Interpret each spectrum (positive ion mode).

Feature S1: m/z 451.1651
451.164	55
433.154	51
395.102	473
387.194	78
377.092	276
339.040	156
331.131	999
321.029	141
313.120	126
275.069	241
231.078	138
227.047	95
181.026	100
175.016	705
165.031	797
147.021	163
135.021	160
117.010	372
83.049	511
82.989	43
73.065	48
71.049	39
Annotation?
Ion formula probably C19H33O8P2+. Estimated probability 0.61. It comes off at 484 s.
Fragment ions: 451.164 = C19H33O8P2+ (precursor) | 433.154 = C19H31O7P2+ loss of H2O | 395.102 = C15H25O8P2+ loss of C4H8 | 377.092 = C15H23O7P2+ loss of C4H10O | 339.040 = C11H17O8P2+ | 321.029 = C11H15O7P2+ | 313.120 = C15H22O5P+ | 231.078 = C10H16O4P+ | 227.047 = C10H12O4P+ | 181.026 = C5H10O5P+ | 175.016 = C6H8O4P+ | 165.031 = C5H10O4P+ | 147.021 = C5H8O3P+ | 135.021 = C4H8O3P+ | 83.049 = C5H7O+ | 82.989 = H4O3P+ | 73.065 = C4H9O+

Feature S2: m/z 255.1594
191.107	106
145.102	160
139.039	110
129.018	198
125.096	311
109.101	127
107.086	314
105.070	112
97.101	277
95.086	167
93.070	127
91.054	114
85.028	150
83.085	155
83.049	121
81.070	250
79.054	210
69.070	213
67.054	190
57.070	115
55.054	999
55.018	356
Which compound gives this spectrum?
Likely formula C14H22O4 ([M+H]+, ion C14H23O4+). Estimated probability 0.84. It comes off at 488 s.
Candidates for C14H22O4 [M+H]+, with the chance of each: ethyl 2-hydroxy-4-oxo-6-pentylcyclohexene-1-carboxylate, CCCCCC1CC(=O)CC(O)=C1C(=O)OCC 0.07 | ethyl 5-hexyl-2-methyl-4-oxofuran-3-carboxylate, CCCCCCC1OC(C)=C(C(=O)OCC)C1=O 0.04 | something else 0.89
Fragment ions: 191.107 = C12H15O2+ loss of C2H8O2 | 145.102 = C11H13+ | 139.039 = C7H7O3+ | 129.018 = C5H5O4+ | 125.096 = C8H13O+ | 109.101 = C8H13+ | 107.086 = C8H11+ | 105.070 = C8H9+ | 97.101 = C7H13+ | 95.086 = C7H11+ | 93.070 = C7H9+ | 91.054 = C7H7+ | 85.028 = C4H5O2+ | 83.085 = C6H11+ | 83.049 = C5H7O+ | 81.070 = C6H9+ | 79.054 = C6H7+ | 69.070 = C5H9+ | 67.054 = C5H7+ | 57.070 = C4H9+ | 55.054 = C4H7+ | 55.018 = C3H3O+

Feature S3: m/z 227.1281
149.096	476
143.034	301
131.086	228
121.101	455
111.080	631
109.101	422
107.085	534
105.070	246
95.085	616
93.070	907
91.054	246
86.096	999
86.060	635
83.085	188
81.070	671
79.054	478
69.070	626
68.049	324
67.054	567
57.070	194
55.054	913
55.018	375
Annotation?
Neutral losses: C5H8O4 to 95.085, C6H10O4 to 81.070. Low-mass fragments fit 149.096 C10H13O+, 143.034 C6H7O4+, 121.101 C9H13+, 111.080 C7H11O+, 109.101 C8H13+, 107.085 C8H11+, 105.070 C8H9+, 95.085 C7H11+, 93.070 C7H9+, 91.054 C7H7+, 86.096 C5H12N+, 83.085 C6H11+, 81.070 C6H9+, 79.054 C6H7+, 69.070 C5H9+, 68.049 C4H6N+, 67.054 C5H7+, 57.070 C4H9+, 55.054 C4H7+, 55.018 C3H3O+. It comes off at 440 s.

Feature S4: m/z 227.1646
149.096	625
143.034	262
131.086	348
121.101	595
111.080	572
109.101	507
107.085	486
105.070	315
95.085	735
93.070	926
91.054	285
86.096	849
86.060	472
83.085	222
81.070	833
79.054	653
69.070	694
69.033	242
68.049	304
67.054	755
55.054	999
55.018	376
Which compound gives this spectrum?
Low-mass fragments fit 121.101 C9H13+, 111.080 C7H11O+, 109.101 C8H13+, 107.085 C8H11+, 95.085 C7H11+, 93.070 C7H9+, 83.085 C6H11+, 81.070 C6H9+, 79.054 C6H7+, 69.070 C5H9+, 69.033 C4H5O+, 67.054 C5H7+, 55.054 C4H7+, 55.018 C3H3O+. It comes off at 439 s.

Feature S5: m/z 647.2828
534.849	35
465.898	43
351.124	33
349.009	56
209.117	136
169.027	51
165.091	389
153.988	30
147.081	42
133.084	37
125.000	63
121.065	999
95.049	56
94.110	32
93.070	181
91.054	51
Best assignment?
Ion formula probably C30H48O13P+. Estimated probability 0.50. It comes off at 481 s.
Candidates for C30H47O13P [M+H]+, with the chance of each: O=P(O)(OCCOCCOCCOCCOCCOc1ccccc1)OCCOCCOCCOCCOc1ccccc1 (in silico) 0.14 | something else 0.86
Fragment ions: 209.117 = C12H17O3+ | 169.027 = C4H10O5P+ | 165.091 = C10H13O2+ | 147.081 = C10H11O+ | 125.000 = C2H6O4P+ | 121.065 = C8H9O+ | 95.049 = C6H7O+ | 93.070 = C7H9+ | 91.054 = C7H7+

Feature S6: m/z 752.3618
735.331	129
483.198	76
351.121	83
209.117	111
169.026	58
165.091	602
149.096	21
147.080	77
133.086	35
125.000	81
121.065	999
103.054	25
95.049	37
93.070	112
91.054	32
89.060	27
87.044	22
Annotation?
Low-mass fragments fit 121.065 C8H9O+, 93.070 C7H9+. It comes off at 486 s.

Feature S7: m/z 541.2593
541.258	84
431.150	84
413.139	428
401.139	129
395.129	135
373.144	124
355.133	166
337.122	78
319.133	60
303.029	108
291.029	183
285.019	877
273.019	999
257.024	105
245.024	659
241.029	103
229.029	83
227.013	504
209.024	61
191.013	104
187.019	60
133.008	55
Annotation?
Formula candidates: C34H37O6+ (score 0.64, explains 100%). If C34H37O6+: fragment formulas: 431.150 C26H23O6+, 413.139 C26H21O5+, 401.139 C25H21O5+, 395.129 C26H19O4+, 373.144 C24H21O4+, 355.133 C24H19O3+, 337.122 C24H17O2+, 319.133 C21H19O3+. It comes off at 476 s.

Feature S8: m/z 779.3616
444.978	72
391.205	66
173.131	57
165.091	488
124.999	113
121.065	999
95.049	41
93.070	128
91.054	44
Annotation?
Low-mass fragments fit 121.065 C8H9O+, 93.070 C7H9+. It comes off at 489 s.

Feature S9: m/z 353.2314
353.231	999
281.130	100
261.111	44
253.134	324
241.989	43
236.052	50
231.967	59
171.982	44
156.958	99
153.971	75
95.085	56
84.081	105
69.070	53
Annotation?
Low-mass fragments fit 95.085 C7H11+, 84.081 C5H10N+, 69.070 C5H9+. It comes off at 475 s.

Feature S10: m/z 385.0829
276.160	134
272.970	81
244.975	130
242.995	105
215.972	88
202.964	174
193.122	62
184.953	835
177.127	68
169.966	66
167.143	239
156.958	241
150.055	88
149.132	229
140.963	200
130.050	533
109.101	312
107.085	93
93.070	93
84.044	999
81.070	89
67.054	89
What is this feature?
Low-mass fragments fit 167.143 C11H19O+, 149.132 C11H17+, 130.050 C5H8NO3+, 109.101 C8H13+, 107.085 C8H11+, 93.070 C7H9+, 84.044 C4H6NO+, 81.070 C6H9+, 67.054 C5H7+. It comes off at 441 s.

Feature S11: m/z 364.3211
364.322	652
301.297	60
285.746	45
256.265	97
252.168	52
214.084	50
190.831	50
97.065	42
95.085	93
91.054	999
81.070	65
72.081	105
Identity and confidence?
Likely formula C23H42NO2 ([M]+, ion C23H42NO2+). Likely class: Benzene and substituted derivatives. Estimated probability 0.77. It comes off at 479 s.
Fragment ions: 364.322 = C23H42NO2+ (precursor) | 97.065 = C6H9O+ | 95.085 = C7H11+ | 91.054 = C7H7+ | 81.070 = C6H9+ | 72.081 = C4H10N+

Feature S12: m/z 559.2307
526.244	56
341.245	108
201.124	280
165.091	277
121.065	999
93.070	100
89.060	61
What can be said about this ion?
Likely formula C26H39O11P ([M+H]+, ion C26H40O11P+). Estimated probability 0.78. It comes off at 468 s.
Candidates for C26H39O11P [M+H]+, with the chance of each: O=P(O)(OCCOCCOCCOCCOc1ccccc1)OCCOCCOCCOc1ccccc1 (in silico) 0.16 | something else 0.84
Fragment ions: 165.091 = C10H13O2+ | 121.065 = C8H9O+ | 93.070 = C7H9+ | 89.060 = C4H9O2+

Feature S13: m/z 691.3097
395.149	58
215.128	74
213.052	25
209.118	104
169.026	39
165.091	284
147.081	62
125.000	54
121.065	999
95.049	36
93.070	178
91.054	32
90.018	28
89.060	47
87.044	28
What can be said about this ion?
Low-mass fragments fit 165.091 C10H13O2+, 121.065 C8H9O+, 93.070 C7H9+. It comes off at 485 s.

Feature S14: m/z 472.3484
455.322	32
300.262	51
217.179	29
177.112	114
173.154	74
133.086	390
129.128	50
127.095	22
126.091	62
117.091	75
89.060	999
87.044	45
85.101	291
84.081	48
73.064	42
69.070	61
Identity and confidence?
[M+NH4]+ of C22H46O9; best candidate, uncertain: CCCCCCOCCOCCOCCOCCOCCOCCOCCOCCO. Likely class: Organooxygen compounds. Estimated probability 0.59. It comes off at 489 s.
Candidates for C22H46O9 [M+NH4]+, with the chance of each: CCCCCCOCCOCCOCCOCCOCCOCCOCCOCCO 0.59 | CCC(C)CCOCCOCCOCCOCCOCCOCCOCCOCCO 0.08 | something else 0.33
Fragment ions: 177.112 = C8H17O4+ | 173.154 = C10H21O2+ | 133.086 = C6H13O3+ | 129.128 = C8H17O+ | 117.091 = C6H13O2+ | 89.060 = C4H9O2+ | 87.044 = C4H7O2+ | 85.101 = C6H13+ | 73.064 = C4H9O+ | 69.070 = C5H9+

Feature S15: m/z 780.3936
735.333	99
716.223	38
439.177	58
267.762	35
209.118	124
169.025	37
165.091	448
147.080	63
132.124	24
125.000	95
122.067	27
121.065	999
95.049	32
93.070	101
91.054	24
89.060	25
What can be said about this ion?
Low-mass fragments fit 165.091 C10H13O2+, 121.065 C8H9O+, 93.070 C7H9+. It comes off at 489 s.

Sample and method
Organism: Streptomyces coelicolor
Instrument: Orbitrap ID-X
Study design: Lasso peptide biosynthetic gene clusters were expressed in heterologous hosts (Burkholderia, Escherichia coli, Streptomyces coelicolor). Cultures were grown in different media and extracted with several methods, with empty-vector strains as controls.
This injection: method: Orbitrap ID-X LC-MS/MS; extract: butanol
Title: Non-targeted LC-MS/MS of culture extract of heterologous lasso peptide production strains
